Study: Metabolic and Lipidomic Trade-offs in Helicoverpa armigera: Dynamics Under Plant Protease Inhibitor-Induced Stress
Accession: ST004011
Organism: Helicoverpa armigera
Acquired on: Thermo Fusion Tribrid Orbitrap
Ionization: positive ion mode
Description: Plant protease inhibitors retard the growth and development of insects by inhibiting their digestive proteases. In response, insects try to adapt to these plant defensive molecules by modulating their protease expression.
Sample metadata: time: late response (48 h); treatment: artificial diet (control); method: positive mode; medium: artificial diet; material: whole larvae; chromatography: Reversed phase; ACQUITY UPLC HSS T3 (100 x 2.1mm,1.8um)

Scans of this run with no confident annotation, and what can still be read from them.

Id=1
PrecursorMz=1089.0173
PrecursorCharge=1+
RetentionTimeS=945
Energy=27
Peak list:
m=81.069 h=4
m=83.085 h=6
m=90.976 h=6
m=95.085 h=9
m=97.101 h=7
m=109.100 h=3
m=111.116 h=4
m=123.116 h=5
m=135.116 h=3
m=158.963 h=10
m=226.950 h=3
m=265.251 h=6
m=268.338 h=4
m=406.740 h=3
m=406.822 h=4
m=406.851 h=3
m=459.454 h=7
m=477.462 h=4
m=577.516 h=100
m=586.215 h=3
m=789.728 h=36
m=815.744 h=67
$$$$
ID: Fragments with one fitting formula: 97.101 C7H13+, 95.085 C7H11+, 83.085 C6H11+.

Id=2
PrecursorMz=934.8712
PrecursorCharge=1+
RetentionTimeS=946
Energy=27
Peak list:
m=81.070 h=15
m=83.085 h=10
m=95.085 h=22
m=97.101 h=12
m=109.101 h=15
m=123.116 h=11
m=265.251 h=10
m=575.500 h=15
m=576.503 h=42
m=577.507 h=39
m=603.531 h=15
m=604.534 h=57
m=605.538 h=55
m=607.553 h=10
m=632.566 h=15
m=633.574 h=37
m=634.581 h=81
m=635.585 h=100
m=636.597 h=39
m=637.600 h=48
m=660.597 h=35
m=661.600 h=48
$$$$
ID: The ion is C59H114NO6+. The selected precursor is its M+2 isotope peak.

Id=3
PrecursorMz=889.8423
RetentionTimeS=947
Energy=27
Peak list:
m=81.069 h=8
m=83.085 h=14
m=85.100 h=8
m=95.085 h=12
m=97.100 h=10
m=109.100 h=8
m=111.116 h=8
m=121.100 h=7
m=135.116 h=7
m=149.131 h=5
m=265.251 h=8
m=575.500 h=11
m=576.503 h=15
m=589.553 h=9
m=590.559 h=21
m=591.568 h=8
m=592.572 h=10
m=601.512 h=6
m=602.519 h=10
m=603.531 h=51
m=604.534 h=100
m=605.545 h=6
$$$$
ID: The ion is C57H110NO5+. The selected precursor is its M+1 isotope peak.

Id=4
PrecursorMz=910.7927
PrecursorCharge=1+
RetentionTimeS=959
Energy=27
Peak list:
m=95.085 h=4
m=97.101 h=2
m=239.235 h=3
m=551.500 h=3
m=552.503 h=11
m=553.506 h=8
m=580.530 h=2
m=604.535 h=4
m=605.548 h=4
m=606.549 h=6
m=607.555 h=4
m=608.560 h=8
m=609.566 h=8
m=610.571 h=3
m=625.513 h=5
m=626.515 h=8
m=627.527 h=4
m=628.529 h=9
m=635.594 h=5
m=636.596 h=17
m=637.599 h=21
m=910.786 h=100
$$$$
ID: Best ion formula, uncertain: C57H106NaO6+. The selected precursor is its M+1 isotope peak.

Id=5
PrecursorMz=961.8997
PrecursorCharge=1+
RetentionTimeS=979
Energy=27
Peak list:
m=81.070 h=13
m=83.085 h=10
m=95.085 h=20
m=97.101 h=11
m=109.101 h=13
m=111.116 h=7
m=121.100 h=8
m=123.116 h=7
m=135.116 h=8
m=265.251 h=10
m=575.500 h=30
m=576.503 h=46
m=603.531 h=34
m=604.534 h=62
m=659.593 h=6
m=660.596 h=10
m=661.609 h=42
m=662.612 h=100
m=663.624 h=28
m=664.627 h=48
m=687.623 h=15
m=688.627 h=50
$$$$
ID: The ion is C61H118NO6+. The selected precursor is its M+1 isotope peak.

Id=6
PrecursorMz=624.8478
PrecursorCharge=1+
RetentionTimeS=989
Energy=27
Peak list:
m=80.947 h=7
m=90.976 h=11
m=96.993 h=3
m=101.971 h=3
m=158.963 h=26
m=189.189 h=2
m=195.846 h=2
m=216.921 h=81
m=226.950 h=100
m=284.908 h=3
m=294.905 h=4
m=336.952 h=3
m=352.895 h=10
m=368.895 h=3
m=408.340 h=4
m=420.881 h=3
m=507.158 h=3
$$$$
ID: Likely inorganic or metal-containing ion.

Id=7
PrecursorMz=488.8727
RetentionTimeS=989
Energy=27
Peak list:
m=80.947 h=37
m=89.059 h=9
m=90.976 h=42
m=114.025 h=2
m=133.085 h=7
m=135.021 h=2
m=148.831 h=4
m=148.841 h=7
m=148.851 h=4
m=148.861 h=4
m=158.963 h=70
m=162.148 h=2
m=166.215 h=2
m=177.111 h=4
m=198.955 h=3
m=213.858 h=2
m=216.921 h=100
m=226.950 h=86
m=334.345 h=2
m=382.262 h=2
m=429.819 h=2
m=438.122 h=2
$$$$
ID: Likely inorganic or metal-containing ion.

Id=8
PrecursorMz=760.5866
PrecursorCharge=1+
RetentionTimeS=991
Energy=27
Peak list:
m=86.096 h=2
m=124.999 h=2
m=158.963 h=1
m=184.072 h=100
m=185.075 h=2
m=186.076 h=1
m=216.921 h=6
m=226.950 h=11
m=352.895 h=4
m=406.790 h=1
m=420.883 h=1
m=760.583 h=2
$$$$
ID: Best ion formula, uncertain: C42H83NO8P+. The call may need more than this one scan. The spectrum may be mixed.
Peaks:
184.072: C5H15NO4P+
760.583: precursor

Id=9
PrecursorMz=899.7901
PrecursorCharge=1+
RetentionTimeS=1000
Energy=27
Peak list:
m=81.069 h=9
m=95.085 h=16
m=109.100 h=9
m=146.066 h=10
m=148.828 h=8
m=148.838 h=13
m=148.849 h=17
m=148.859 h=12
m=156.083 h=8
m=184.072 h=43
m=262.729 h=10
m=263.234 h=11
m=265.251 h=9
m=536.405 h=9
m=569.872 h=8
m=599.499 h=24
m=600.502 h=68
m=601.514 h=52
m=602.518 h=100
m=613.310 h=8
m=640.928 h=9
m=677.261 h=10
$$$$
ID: Fragments with one fitting formula: 109.100 C8H13+, 95.085 C7H11+, 81.069 C6H9+.

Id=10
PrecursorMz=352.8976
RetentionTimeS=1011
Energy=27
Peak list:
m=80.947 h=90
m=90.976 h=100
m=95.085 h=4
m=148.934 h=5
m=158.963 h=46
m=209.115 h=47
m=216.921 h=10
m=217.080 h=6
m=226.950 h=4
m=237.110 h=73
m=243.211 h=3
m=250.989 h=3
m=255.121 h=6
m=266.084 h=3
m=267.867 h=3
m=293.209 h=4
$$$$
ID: Likely inorganic or metal-containing ion.

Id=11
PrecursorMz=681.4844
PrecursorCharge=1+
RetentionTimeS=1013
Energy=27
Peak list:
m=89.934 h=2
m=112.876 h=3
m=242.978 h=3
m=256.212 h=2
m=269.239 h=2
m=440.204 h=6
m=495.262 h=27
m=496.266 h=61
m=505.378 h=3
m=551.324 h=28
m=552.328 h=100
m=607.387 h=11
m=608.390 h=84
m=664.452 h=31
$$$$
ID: Best ion formula, uncertain: C42H67NO4P+. The selected precursor is its M+1 isotope peak.
